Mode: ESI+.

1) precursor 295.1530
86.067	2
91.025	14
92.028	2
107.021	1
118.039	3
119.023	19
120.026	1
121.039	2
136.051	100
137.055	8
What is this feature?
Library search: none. Tentative formulas, best first: C16H23O5+ 0.11. Eluted at 2.1 min.

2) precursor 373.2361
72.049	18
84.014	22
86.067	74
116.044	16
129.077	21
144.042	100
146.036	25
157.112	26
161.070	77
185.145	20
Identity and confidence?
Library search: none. No formula scored well. Eluted at 2.1 min.

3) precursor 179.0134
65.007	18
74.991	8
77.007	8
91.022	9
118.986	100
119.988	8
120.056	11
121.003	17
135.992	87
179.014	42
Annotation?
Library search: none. No formula scored well. Eluted at 2.1 min.

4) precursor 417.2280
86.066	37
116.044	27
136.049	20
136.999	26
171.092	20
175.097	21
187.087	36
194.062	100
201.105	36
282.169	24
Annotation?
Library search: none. No formula scored well. Eluted at 2.2 min.

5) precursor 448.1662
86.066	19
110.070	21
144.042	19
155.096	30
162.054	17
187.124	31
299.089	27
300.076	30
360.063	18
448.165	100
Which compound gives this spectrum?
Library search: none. No formula scored well. Eluted at 2.2 min.

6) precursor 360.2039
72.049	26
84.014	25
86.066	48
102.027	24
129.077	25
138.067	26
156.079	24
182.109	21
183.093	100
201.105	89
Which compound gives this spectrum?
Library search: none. No formula scored well. Eluted at 2.3 min.

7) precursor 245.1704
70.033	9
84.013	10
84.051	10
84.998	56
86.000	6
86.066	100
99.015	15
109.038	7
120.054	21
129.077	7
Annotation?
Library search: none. No formula scored well. Eluted at 2.2 min.

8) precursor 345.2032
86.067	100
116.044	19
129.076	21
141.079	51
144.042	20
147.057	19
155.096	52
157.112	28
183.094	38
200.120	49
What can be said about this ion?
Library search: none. No formula scored well. Eluted at 2.1 min.

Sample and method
Organism or sample type: Ramaria gelatonosa var. oregonensis
Acquired on: impact HD
Setting: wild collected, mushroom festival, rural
Material: mushroom fruiting body tissue
Extract: methanol
Title: Mount Pisgah Mushrooms 2019 Samples
Tags: Mushrooms, Mount Pisgah
